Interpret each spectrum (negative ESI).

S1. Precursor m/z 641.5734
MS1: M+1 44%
309.280(0.102)(C20H37O2-) 283.264(1.000)(C18H35O2-)
Assignment: Ion formula probably C39H77O6-. (p = 0.81). Observed at 3.2 min. CE 30.

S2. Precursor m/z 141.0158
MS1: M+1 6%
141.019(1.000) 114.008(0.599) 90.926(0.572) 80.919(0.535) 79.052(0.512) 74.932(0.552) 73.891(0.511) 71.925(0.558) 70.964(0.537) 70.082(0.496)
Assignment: Reads as inorganic or metal-containing ion. (p = 0.65). Observed at 3.3 min. CE 30.

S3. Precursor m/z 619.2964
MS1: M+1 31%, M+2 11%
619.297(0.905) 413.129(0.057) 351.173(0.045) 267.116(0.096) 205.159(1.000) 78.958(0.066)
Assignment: Ranked ion formulas (unconfirmed): C33H49O7P2-, score 0.80. If right, neutral C33H50O7P2, [M-H]-. If C33H49O7P2-: fragment formulas: 413.129 C19H27O6P2-, 351.173 C19H28O4P-, 267.116 C14H20O3P-, 205.159 C14H21O-. Observed at 4.1 min. CE 30.

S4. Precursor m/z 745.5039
745.503(0.368)(C40H74O10P- (precursor)) 685.530(1.000) 281.248(0.310)(C18H33O2-) 279.233(0.695)(C18H31O2-) 255.233(0.277)(C16H31O2-) 253.217(0.143)(C16H29O2-) 213.019(0.037) 168.042(0.463)(C8H8O4-•) 152.995(0.100)(C3H6O5P-) 78.958(0.438)
Assignment: The ion is C40H74O10P-. Class: Glycerophospholipids. (p = 0.94) The spectrum may be mixed. Observed at 4.2 min. CE 30.

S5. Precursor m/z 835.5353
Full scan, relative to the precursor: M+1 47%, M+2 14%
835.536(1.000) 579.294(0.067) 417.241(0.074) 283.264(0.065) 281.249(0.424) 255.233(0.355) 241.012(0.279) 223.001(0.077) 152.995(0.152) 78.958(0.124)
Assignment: Likely the lipid PS 40:6 (C46H78NO10P, [M-H]-). What was isolated is the M+1 isotope of that ion. (p = 0.85). Observed at 4.4 min. CE 30.

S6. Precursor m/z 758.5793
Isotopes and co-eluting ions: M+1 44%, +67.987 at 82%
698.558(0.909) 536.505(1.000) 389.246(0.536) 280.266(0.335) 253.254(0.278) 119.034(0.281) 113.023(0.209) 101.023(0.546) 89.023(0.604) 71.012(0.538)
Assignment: The ion is C42H80NO10-. Observed at 4.9 min. CE 30.

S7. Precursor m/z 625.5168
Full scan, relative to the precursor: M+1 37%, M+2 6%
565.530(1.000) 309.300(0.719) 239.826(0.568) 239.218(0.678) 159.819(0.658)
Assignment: Reads as inorganic or metal-containing ion. (p = 0.65). Observed at 5.6 min. CE 30.

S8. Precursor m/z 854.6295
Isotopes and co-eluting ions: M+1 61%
780.593(0.649)(C45H83NO7P- loss of C3H6O2) 494.360(0.177)(C29H50O6-•) 476.351(0.050)(C25H51NO5P-) 303.233(1.000)(C20H31O2-) 259.243(0.074)(C19H31-) 78.958(0.040)
Assignment: Likely the lipid PC O-38:4 (C46H86NO7P, [M+CH3COO]-). (p = 0.83). Observed at 5.8 min. CE 30.

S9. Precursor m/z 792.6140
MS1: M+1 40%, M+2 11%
732.593(0.354) 494.364(0.068) 476.351(0.034) 255.233(1.000)(C16H31O2-) 255.209(0.021) 255.202(0.020) 78.958(0.021)
Assignment: A weak lead: PC O-34:0, C42H86NO7P, [M+HCOO]-. (p = 0.68). Observed at 6.4 min. CE 30.

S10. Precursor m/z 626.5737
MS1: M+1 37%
566.552(1.000)(C36H72NO3- loss of C2H4O2) 534.524(0.131)(C35H68NO2- loss of C3H8O3) 518.529(0.098)(C35H68NO-) 324.290(0.034) 308.296(0.438)(C20H38NO-) 304.249(0.039) 300.287(0.026) 283.263(0.049)(C18H35O2-) 265.253(0.094)(C18H33O-) 239.237(0.087)
Assignment: Likely formula C36H73NO3 ([M+CH3COO]-, ion C38H76NO5-). (p = 0.99). Observed at 6.4 min. CE 30.

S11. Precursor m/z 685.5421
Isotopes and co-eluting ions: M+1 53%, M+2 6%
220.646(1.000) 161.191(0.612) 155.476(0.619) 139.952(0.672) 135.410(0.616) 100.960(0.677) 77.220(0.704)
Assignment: Ion formula probably C43H73O6-. This ion alone may not settle the call. Much of the strong signal is not assigned to this ion. Observed at 6.6 min. CE 30.

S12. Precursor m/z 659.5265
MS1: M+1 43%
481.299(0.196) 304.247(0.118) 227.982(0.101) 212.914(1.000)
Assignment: Reads as inorganic or metal-containing ion. (p = 0.65). Observed at 6.6 min. CE 30.

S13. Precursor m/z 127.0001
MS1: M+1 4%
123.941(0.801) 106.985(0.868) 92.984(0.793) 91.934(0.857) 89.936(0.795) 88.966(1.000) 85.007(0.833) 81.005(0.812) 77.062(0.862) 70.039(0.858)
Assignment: Reads as inorganic or metal-containing ion. (p = 0.65). Observed at 6.6 min. CE 30.

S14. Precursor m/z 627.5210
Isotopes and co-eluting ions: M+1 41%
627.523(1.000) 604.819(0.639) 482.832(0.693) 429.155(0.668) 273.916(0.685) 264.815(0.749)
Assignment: Reads as inorganic or metal-containing ion. (p = 0.65). Observed at 6.7 min. CE 30.

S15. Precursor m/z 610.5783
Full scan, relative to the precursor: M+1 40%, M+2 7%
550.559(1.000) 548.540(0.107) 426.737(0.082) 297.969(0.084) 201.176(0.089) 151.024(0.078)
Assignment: Ion formula probably C38H76NO4-. Observed at 6.8 min. CE 30.

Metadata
Organism: Homo sapiens
MS platform: Thermo Q Exactive HF hybrid Orbitrap
Study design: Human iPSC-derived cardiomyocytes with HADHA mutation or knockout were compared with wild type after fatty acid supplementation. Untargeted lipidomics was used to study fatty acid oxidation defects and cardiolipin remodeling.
Treatment: fatty acid supplementation
Mass range: lowmz
Genotype: HADHA mutant
Method: reversed phase C18, negative mode
Material: iPSC-derived cardiomyocytes
Time: 12 days
Dataset: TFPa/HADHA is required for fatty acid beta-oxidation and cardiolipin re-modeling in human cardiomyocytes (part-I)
